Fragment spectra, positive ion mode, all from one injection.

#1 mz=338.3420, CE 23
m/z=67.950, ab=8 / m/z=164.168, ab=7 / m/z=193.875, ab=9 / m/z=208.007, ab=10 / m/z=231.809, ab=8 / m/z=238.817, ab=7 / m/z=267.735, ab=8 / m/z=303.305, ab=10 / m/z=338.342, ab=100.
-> The ion is C22H44NO+. This scan alone may not settle the call. Observed at 1687 s.

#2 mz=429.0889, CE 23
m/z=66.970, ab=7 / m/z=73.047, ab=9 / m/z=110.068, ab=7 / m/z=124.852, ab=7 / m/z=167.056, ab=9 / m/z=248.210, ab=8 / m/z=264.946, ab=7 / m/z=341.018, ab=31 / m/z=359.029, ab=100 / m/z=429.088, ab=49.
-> Likely siloxane background ion. Confidence 0.95. Observed at 1677 s.

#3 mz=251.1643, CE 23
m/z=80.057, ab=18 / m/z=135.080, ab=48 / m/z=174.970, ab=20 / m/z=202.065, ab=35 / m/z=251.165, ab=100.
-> Tentative composition C15H23O3+. Observed at 1679 s.

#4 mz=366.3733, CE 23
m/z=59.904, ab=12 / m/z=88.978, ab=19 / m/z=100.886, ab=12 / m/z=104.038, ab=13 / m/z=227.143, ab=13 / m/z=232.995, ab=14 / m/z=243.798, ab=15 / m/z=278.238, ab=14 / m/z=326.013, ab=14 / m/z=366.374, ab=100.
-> Tentative composition C24H48NO+. This scan alone may not settle the call. Some main peaks are unassigned, so the spectrum may be mixed. Observed at 1673 s.

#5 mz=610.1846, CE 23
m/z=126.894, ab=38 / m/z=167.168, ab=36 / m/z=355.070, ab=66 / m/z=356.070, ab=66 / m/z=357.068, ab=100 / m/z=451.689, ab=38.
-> Likely siloxane background ion. This scan alone may not settle the call. Confidence 0.93. Observed at 1677 s.

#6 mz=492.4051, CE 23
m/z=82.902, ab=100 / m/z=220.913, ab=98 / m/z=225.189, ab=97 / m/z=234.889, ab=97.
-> Tentative composition C30H54NO4+. This scan alone may not settle the call. Some main peaks are unassigned, so the spectrum may be mixed. Observed at 1681 s.

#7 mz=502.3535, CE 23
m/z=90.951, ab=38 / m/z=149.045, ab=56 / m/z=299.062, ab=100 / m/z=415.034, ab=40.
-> Likely siloxane background ion. This scan alone may not settle the call. Confidence 0.93. The spectrum may be mixed. Observed at 1674 s.

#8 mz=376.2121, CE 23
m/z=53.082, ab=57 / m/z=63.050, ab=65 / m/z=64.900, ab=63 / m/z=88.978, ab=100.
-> Tentative composition C21H30NO5+. This scan alone may not settle the call. Some main peaks are unassigned, so the spectrum may be mixed. Observed at 1686 s.

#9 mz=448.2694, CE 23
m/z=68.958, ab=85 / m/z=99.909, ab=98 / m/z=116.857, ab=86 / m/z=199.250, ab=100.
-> Tentative composition C25H38NO6+. Some main peaks are unassigned, so the spectrum may be mixed. Observed at 1678 s.

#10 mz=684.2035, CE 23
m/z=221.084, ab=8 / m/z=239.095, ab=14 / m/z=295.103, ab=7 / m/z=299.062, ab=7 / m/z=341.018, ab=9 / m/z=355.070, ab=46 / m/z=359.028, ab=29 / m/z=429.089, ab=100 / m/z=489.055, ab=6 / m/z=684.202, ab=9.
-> Likely siloxane background ion. Confidence 0.95. Observed at 1679 s.

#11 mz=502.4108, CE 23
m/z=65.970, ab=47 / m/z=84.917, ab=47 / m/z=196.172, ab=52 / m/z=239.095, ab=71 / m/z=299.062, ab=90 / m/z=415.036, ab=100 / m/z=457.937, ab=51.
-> Likely siloxane background ion. This scan alone may not settle the call. Confidence 0.93. The spectrum may be mixed. Observed at 1686 s.

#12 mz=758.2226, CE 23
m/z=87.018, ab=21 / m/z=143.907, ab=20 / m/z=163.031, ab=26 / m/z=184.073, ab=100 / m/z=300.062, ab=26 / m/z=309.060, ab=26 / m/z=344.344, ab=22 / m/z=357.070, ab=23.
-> Likely siloxane background ion. This scan alone may not settle the call. Confidence 0.93. Observed at 1682 s.

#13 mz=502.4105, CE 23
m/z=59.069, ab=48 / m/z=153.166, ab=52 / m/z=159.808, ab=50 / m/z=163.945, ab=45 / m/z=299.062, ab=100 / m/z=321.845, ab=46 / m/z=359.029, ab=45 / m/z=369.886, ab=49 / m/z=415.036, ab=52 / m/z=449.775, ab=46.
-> Likely siloxane background ion. This scan alone may not settle the call. Confidence 0.93. Observed at 1675 s.

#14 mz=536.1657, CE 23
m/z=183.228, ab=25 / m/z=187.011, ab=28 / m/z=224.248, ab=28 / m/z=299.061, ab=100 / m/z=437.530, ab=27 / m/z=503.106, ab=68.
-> Likely siloxane background ion. This scan alone may not settle the call. Confidence 0.93. Observed at 1674 s.

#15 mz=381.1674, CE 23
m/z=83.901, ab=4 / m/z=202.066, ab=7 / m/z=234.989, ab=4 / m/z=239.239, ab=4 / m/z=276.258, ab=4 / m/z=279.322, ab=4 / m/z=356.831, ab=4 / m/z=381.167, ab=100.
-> Tentative composition C21H26NaO5+. This ion alone may not settle the call. Observed at 1681 s.

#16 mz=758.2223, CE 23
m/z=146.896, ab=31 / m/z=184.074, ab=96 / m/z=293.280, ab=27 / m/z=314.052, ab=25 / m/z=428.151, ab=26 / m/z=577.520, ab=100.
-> Likely siloxane background ion. This scan alone may not settle the call. Confidence 0.93. Observed at 1670 s.

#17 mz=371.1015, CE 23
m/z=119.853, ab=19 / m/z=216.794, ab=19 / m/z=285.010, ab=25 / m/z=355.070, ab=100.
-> Likely siloxane background ion. This scan alone may not settle the call. Confidence 0.93. Observed at 1684 s.

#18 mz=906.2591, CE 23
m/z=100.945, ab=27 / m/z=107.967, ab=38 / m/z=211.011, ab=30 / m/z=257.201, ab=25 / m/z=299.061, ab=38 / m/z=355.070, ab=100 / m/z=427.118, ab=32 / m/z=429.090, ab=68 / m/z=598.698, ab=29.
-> Likely siloxane background ion. This scan alone may not settle the call. Confidence 0.93. Observed at 1687 s.

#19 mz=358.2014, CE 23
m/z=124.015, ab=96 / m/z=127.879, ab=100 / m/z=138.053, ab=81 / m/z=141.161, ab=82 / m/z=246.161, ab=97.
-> Tentative composition C21H28NO4+. Observed at 1675 s.

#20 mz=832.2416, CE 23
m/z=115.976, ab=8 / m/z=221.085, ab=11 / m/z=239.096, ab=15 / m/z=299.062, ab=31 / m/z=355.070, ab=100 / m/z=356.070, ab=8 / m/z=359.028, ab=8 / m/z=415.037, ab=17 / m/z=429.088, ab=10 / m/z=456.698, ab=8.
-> Likely siloxane background ion. Confidence 0.95. Observed at 1683 s.

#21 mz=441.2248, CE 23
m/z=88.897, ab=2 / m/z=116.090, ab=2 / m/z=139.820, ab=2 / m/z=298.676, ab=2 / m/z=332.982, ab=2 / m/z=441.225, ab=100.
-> Tentative composition C24H34NaO6+. This ion alone may not settle the call. The spectrum may be mixed. Observed at 1672 s.

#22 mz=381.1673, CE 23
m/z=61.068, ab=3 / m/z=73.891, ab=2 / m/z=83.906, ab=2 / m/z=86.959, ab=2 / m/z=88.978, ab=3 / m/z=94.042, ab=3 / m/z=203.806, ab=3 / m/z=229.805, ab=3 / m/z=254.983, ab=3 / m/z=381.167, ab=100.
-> Tentative composition C21H26NaO5+. This ion alone may not settle the call. Observed at 1670 s.

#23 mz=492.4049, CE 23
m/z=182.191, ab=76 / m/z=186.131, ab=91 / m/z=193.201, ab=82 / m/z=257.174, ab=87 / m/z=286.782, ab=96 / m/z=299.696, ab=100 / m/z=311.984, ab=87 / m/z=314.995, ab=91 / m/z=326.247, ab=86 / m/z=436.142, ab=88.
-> Tentative composition C30H54NO4+. This scan alone may not settle the call. Some main peaks are unassigned, so the spectrum may be mixed. Observed at 1671 s.

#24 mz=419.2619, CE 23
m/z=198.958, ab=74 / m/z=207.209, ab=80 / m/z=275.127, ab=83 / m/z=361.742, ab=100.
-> Tentative composition C24H36NO5+. What was isolated is the M+1 isotope of that ion. The spectrum may be mixed. Observed at 1673 s.

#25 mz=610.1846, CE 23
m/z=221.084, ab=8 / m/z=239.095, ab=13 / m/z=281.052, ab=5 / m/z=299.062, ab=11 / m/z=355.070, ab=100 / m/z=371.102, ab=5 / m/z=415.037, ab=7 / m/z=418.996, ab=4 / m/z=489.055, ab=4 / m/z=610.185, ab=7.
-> Likely siloxane background ion. Confidence 0.95. Observed at 1688 s.

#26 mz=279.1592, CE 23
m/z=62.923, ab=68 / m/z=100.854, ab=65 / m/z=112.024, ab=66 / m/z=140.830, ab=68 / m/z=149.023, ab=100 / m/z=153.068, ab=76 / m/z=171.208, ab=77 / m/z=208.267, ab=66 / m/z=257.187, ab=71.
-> Tentative composition C16H23O4+. Some main peaks are unassigned, so the spectrum may be mixed. The spectrum may be mixed. Observed at 1675 s.

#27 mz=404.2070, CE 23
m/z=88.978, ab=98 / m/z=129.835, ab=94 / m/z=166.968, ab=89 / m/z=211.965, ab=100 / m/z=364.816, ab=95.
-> Tentative composition C22H30NO6+. This scan alone may not settle the call. Some main peaks are unassigned, so the spectrum may be mixed. Observed at 1672 s.

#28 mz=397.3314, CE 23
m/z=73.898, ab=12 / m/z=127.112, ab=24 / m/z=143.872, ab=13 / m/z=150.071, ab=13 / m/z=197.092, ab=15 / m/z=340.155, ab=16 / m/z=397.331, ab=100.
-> Tentative composition C24H45O4+. Observed at 1678 s.

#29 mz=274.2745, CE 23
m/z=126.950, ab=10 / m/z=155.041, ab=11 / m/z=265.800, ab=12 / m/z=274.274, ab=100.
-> Tentative composition C16H36NO2+. This scan alone may not settle the call. Observed at 1684 s.

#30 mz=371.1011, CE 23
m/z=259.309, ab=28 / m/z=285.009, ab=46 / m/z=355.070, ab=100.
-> Likely siloxane background ion. This scan alone may not settle the call. Confidence 0.93. Observed at 1673 s.

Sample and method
Organism: Homo sapiens
Mass spectrometer: Thermo Orbitrap Exploris 240
Time: 48 hours post infection
Treatment: HCMV infection (TB40/E-GFP)
Strain: HFF-hTERT fibroblasts
Material: cultured fibroblast cells
Sample: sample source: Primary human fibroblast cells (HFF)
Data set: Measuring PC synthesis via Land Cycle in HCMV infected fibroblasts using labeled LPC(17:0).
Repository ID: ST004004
